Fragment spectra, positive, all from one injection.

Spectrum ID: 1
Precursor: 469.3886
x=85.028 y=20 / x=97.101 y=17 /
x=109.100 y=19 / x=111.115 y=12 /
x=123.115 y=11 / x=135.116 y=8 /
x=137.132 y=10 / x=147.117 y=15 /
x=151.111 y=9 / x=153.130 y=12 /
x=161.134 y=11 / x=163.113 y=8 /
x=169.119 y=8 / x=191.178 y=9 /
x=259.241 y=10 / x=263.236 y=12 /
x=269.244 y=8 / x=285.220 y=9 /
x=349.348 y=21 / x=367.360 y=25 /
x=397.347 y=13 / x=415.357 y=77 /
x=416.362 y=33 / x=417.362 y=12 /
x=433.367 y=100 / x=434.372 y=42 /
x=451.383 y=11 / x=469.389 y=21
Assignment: Tentative composition C28H53O5+. Elutes at 607 s.
Peaks:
85.028 C4H5O2+
97.101 C7H13+
109.100 C8H13+
135.116 C10H15+
137.132 C10H17+
147.117 C11H15+
151.111 C10H15O+
263.236 C18H31O+
397.347 C28H45O+ loss of H8O4
433.367 C28H49O3+ loss of 2 H2O
469.389 C28H53O5+ (precursor)

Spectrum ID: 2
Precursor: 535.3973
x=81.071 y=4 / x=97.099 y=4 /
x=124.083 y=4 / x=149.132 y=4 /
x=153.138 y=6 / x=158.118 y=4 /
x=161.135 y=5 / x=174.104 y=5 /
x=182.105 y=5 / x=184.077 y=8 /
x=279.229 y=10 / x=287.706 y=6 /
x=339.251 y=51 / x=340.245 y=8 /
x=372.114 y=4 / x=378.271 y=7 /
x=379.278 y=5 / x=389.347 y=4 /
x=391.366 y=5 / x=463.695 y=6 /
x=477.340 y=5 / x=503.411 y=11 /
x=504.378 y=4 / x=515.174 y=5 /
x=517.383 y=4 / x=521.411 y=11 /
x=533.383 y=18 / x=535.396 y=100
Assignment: Tentative composition C32H55O6+. This scan alone may not settle the call. Elutes at 595 s.

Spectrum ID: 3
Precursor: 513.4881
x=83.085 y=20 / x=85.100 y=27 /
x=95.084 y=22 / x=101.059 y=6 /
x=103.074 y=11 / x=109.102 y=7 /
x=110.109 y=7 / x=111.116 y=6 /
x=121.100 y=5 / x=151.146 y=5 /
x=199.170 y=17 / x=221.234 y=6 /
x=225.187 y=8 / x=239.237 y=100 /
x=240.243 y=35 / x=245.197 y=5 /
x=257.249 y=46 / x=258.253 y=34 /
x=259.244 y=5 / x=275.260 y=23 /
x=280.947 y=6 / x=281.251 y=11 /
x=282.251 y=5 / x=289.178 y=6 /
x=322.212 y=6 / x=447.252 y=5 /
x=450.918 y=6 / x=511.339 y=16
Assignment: Tentative composition C32H65O4+. Elutes at 608 s.

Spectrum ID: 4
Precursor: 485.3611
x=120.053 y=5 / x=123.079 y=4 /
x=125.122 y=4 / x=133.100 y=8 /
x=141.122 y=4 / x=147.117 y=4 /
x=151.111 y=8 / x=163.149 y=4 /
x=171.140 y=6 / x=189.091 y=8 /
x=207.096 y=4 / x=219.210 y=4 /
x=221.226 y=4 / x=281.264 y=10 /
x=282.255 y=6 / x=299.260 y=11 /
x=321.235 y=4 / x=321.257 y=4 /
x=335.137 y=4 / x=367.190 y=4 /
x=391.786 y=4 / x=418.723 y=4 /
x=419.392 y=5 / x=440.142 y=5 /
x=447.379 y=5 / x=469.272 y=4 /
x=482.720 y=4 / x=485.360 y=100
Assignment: Tentative composition C31H49O4+. Elutes at 594 s.

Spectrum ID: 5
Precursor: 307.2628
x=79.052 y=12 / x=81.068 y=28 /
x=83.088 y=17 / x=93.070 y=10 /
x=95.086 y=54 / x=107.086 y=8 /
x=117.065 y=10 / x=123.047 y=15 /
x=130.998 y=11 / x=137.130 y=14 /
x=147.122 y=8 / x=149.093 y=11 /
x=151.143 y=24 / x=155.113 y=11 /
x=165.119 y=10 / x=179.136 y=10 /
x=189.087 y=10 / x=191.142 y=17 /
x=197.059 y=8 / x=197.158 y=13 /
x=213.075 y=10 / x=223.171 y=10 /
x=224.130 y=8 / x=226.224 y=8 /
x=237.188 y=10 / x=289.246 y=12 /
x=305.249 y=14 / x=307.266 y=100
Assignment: Low-mass fragments fit 107.086 C8H11+, 93.070 C7H9+. No formula scored well. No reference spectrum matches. Elutes at 599 s.

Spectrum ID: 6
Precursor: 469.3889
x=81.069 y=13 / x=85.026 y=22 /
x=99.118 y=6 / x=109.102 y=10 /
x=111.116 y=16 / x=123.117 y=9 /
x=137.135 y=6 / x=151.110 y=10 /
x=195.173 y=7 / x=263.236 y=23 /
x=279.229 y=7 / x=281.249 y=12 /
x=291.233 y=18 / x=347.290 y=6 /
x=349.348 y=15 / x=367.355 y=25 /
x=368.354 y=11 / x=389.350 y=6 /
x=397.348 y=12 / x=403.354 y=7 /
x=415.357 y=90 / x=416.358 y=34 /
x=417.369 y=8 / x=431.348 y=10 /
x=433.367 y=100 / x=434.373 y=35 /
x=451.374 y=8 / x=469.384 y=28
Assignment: Tentative composition C28H53O5+. Elutes at 609 s.
Peaks:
81.069 C6H9+
109.102 C8H13+
111.116 C8H15+
123.117 C9H15+
151.110 C10H15O+
195.173 C13H23O+
263.236 C18H31O+
279.229 C18H31O2+
367.355 C24H47O2+
403.354 C27H47O2+ loss of CH6O3
415.357 C28H47O2+ loss of 3 H2O
433.367 C28H49O3+ loss of 2 H2O
434.373 C28H50O3+•
451.374 C28H51O4+ loss of H2O
469.384 C28H53O5+ (precursor)

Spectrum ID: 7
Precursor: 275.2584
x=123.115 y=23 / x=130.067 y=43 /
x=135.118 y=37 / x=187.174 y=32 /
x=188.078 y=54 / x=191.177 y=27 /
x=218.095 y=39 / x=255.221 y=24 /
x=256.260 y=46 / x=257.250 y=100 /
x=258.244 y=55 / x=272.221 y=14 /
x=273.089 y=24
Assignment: Tentative composition C16H35O3+. This scan alone may not settle the call. Elutes at 607 s.

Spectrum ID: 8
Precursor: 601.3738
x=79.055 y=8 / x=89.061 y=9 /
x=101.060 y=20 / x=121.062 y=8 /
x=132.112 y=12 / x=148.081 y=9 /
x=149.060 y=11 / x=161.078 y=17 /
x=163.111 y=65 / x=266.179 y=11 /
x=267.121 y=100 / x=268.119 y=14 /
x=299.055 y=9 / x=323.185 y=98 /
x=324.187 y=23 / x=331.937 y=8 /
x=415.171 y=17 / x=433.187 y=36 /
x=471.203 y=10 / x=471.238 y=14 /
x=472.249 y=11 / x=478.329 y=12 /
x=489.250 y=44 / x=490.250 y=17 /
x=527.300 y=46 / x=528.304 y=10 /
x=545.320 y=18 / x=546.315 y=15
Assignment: Tentative composition C35H53O8+. Elutes at 593 s.
Structure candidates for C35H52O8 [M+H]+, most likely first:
CC(C)(C)c1cc(CCC(=O)OCC(CO)(CO)COC(=O)CCc2cc(C(C)(C)C)c(O)c(C(C)(C)C)c2)ccc1O (in silico) 13%
not listed 87%
Peaks:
79.055 C6H7+
101.060 C5H9O2+
163.111 C11H15O+
267.121 C14H19O5+
323.185 C18H27O5+
415.171 C23H27O7+
471.238 C27H35O7+
478.329 C28H46O6+•
527.300 C31H43O7+ loss of C4H10O
546.315 C31H46O8+•

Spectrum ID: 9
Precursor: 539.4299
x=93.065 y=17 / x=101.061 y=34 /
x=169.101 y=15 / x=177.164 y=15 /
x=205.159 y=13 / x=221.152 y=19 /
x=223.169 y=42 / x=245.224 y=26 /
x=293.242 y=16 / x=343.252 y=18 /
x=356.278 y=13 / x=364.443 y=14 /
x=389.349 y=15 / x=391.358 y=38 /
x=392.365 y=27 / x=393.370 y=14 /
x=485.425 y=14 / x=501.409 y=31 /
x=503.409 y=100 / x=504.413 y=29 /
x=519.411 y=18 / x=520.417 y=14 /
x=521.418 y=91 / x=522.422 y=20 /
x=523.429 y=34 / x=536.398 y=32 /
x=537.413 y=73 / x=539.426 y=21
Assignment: Tentative composition C32H59O6+. Elutes at 600 s.

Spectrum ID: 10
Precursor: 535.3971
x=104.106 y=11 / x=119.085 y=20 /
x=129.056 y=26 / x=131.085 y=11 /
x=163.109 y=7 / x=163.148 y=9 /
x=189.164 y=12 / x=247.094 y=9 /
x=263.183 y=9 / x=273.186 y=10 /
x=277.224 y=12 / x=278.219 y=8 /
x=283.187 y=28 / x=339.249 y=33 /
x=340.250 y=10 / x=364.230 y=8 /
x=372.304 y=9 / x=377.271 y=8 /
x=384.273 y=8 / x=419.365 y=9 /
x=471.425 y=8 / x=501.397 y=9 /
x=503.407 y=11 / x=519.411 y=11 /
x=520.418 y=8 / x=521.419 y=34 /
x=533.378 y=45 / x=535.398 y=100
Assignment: Tentative composition C32H55O6+. This scan alone may not settle the call. Some main peaks are unassigned, so the spectrum may be mixed. Elutes at 598 s.

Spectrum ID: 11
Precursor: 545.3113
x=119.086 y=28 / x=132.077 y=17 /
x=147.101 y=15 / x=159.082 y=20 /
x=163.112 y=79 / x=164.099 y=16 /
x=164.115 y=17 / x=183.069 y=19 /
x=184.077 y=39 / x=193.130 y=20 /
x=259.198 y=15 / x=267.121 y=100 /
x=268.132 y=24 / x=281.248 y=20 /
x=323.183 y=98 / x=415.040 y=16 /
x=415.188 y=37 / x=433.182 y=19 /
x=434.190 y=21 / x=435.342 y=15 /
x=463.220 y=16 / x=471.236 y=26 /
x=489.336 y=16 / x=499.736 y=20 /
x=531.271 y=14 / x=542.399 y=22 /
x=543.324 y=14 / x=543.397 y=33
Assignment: Low-mass fragments fit 147.101 C7H15O3+, 119.086 C9H11+. No formula scored well. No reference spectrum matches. Elutes at 593 s.

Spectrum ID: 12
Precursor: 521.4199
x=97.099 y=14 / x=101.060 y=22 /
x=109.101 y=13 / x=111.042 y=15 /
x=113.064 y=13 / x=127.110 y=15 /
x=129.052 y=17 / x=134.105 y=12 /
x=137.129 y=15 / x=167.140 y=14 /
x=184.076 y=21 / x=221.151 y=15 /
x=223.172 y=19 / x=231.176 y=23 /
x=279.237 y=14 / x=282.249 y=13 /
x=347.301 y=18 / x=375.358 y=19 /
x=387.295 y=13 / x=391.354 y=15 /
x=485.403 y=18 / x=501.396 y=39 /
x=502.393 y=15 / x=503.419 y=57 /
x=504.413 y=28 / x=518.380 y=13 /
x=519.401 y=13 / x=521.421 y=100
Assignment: Low-mass fragments fit 109.101 C8H13+. No formula scored well. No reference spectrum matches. Elutes at 603 s.

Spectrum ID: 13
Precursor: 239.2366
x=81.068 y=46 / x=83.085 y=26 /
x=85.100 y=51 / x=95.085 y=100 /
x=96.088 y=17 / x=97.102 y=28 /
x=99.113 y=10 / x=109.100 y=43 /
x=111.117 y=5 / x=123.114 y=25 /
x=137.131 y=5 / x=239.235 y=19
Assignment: C16H31O+; most likely C16H32O2 as [M+H-H2O]+. No structure assigned. Class: Fatty Acyls. This scan alone may not settle the call. Elutes at 605 s.
Structure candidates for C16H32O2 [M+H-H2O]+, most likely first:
Palmitic acid, CCCCCCCCCCCCCCCC(=O)O 42%
2,3-dimethyltetradecanoic acid, CCCCCCCCCCCC(C)C(C)C(=O)O 3%
not listed 55%
Peaks:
83.085 C6H11+
85.100 C6H13+
95.085 C7H11+
97.102 C7H13+
109.100 C8H13+
137.131 C10H17+
239.235 C16H31O+ (precursor)

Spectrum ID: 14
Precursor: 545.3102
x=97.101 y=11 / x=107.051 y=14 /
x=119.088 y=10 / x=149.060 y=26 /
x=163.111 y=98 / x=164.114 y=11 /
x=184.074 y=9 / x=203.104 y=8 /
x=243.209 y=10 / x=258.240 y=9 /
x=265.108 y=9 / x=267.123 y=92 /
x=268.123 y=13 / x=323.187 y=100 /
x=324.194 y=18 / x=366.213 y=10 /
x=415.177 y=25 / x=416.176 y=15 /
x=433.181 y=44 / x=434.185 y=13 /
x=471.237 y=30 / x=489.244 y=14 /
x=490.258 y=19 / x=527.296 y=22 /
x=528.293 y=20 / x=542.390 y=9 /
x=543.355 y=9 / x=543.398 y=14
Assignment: Tentative composition C31H45O8+. Elutes at 592 s.

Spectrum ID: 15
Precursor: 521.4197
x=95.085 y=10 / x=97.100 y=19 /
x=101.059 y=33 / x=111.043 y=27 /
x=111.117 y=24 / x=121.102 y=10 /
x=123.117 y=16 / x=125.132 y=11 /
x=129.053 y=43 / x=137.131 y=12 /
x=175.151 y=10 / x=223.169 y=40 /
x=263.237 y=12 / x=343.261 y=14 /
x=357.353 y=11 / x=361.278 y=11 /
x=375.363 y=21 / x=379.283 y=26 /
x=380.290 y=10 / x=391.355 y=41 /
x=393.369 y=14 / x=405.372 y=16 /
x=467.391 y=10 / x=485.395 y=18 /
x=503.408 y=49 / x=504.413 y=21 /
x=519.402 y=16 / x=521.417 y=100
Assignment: Tentative composition C32H57O5+. This scan alone may not settle the call. Elutes at 610 s.
Peaks:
95.085 C7H11+
97.100 C7H13+
101.059 C5H9O2+
111.043 C6H7O2+
111.117 C8H15+
123.117 C9H15+
125.132 C9H17+
137.131 C10H17+
223.169 C14H23O2+
379.283 C23H39O4+
380.290 C23H40O4+•
391.355 C26H47O2+
393.369 C26H49O2+
405.372 C27H49O2+
485.395 C32H53O3+ loss of 2 H2O
503.408 C32H55O4+ loss of H2O
521.417 C32H57O5+ (precursor)

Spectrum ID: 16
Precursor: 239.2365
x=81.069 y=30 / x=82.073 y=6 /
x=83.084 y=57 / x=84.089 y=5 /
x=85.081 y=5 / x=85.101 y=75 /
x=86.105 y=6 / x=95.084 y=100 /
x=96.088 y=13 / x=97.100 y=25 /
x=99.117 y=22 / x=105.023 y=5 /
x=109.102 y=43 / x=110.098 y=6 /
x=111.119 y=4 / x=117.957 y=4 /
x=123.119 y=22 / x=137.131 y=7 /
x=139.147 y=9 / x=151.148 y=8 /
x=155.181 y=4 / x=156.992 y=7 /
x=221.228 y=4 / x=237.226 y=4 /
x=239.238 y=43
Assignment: C16H31O+; most likely C16H32O2 as [M+H-H2O]+. No structure assigned. Class: Fatty Acyls. This scan alone may not settle the call. Elutes at 606 s.
Structure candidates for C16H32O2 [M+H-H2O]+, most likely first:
Palmitic acid, CCCCCCCCCCCCCCCC(=O)O 42%
2,3-dimethyltetradecanoic acid, CCCCCCCCCCCC(C)C(C)C(=O)O 3%
not listed 55%
Peaks:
81.069 C6H9+
83.084 C6H11+
85.101 C6H13+
97.100 C7H13+
99.117 C7H15+
109.102 C8H13+
137.131 C10H17+
139.147 C10H19+
151.148 C11H19+ loss of C5H12O
239.238 C16H31O+ (precursor)

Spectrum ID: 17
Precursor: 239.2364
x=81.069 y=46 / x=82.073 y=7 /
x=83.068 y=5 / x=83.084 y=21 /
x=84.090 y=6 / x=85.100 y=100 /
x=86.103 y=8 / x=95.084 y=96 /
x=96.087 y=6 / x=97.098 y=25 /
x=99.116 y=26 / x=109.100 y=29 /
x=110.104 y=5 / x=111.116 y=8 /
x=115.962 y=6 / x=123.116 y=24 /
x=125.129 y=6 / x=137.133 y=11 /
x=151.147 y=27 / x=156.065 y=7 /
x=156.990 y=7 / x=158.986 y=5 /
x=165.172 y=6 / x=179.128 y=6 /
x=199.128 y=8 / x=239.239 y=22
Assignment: C16H31O+; most likely C16H32O2 as [M+H-H2O]+. No structure assigned. Class: Fatty Acyls. This scan alone may not settle the call. Elutes at 604 s.
Structure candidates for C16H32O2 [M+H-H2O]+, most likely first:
Palmitic acid, CCCCCCCCCCCCCCCC(=O)O 42%
2,3-dimethyltetradecanoic acid, CCCCCCCCCCCC(C)C(C)C(=O)O 3%
not listed 55%
Peaks:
81.069 C6H9+
83.084 C6H11+
85.100 C6H13+
99.116 C7H15+
109.100 C8H13+
111.116 C8H15+
123.116 C9H15+
137.133 C10H17+
151.147 C11H19+ loss of C5H12O
239.239 C16H31O+ (precursor)

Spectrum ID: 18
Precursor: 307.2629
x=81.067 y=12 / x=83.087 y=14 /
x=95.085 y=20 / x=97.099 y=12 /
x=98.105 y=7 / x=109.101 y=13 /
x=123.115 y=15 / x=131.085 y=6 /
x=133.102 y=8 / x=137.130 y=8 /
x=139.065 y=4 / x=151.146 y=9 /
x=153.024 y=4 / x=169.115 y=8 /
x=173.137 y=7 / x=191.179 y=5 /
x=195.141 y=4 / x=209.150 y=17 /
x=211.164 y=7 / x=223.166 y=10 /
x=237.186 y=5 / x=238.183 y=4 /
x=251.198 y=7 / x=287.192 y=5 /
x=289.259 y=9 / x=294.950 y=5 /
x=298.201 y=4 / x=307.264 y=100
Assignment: Low-mass fragments fit 109.101 C8H13+, 95.085 C7H11+. No formula scored well. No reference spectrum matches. Elutes at 597 s.

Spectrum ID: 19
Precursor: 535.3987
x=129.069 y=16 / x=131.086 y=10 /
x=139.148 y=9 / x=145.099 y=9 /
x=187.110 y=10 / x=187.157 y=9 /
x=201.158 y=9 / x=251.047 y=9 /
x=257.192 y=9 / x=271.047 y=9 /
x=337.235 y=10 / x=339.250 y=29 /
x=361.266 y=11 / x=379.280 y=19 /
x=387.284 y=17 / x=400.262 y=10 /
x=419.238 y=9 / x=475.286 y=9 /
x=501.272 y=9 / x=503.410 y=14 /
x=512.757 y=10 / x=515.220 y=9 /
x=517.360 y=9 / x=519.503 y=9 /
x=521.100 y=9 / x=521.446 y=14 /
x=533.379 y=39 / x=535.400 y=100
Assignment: Low-mass fragments fit 139.148 C10H19+, 131.086 C10H11+, 129.069 C10H9+. No formula scored well. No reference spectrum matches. Elutes at 588 s.

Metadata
Organism or sample type: Homo sapiens
MS platform: maXis 4G
Preparation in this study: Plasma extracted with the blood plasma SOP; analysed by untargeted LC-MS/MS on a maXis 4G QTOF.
Clinical group: liver cirrhosis
Material: blood plasma
Study: Nobel twin study blood plasma
